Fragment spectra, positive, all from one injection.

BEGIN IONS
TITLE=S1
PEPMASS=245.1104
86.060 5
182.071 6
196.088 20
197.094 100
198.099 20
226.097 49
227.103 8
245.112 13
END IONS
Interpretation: C13H14N3O2+; most likely C13H13N3O2 as [M+H]+. No structure assigned. The selected precursor is its M+1 isotope peak. (p = 0.73). Elutes at 486 s.

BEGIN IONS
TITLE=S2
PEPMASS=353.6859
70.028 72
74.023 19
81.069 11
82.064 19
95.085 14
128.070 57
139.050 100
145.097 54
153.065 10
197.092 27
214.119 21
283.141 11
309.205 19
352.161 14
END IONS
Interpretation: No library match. No formula scored well. Fragments with one fitting formula: 153.065 C7H9N2O2+, 145.097 C6H13N2O2+, 139.050 C6H7N2O2+, 128.070 C6H10NO2+, 95.085 C7H11+, 82.064 C5H8N+, 81.069 C6H9+, 74.023 C2H4NO2+. Elutes at 527 s.

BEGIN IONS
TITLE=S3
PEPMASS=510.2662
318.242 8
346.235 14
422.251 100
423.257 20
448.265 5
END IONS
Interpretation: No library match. Formula candidates: C24H41NNaO9+ (score 0.48, explains 100%). Elutes at 541 s.

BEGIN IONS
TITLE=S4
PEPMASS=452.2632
70.028 100 C3H4NO+
81.068 15
95.085 34 C7H11+
109.100 16 C8H13+
121.099 13
135.117 12 C10H15+
195.062 52
281.099 81
330.242 12 C21H32NO2+ (loss of C3H6O5)
348.254 21
362.267 22 C22H36NO3+ (loss of C2H2O4)
367.137 22
388.246 30 C23H34NO4+ (loss of CH2O2 + H2O)
452.264 15 C24H38NO7+ (precursor)
END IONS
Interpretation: Ion formula probably C24H38NO7+. Another ion of the same compound would help confirm this. (p = 0.78). Elutes at 601 s.

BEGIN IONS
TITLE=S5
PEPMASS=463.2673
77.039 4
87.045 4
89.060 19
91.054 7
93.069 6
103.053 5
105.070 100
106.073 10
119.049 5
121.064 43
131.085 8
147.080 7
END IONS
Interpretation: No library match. No formula scored well. Fragments with one fitting formula: 131.085 C10H11+, 121.064 C8H9O+, 105.070 C8H9+, 93.069 C7H9+, 91.054 C7H7+, 89.060 C4H9O2+. Possible markers: 89.060 (polyethylene glycol unit). Elutes at 614 s.

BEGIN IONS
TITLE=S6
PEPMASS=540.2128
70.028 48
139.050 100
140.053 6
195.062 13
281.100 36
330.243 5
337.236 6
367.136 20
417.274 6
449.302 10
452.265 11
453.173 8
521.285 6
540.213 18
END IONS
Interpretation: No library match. No formula scored well. Fragments with one fitting formula: 139.050 C6H7N2O2+, 70.028 C3H4NO+. Elutes at 628 s.

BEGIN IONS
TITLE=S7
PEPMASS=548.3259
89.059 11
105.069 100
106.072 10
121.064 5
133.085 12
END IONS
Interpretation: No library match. No formula scored well. Fragments with one fitting formula: 133.085 C6H13O3+, 121.064 C8H9O+, 105.069 C8H9+, 89.059 C4H9O2+. Elutes at 730 s.

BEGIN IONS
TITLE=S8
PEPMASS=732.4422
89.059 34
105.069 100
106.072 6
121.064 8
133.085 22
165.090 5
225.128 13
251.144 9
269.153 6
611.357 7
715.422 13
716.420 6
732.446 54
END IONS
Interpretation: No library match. No formula scored well. Fragments with one fitting formula: 133.085 C6H13O3+, 121.064 C8H9O+, 105.069 C8H9+, 89.059 C4H9O2+. Possible markers: 133.085 (polyethylene glycol unit), 89.059 (polyethylene glycol unit). Elutes at 843 s.

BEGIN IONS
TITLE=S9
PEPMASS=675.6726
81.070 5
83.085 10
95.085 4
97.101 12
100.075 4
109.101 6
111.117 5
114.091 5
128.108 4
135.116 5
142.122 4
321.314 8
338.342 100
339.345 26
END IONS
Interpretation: Ion formula C44H87N2O2+; adduct and structure open. Elutes at 1087 s.

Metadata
Organism or sample type: Burkholderia cenocepacia
MS platform: impact II
Sample: strain: J2315; method: positive mode, impact II; extract: C18 SPE; genotype: wild type; medium: M9 minimal medium
Study: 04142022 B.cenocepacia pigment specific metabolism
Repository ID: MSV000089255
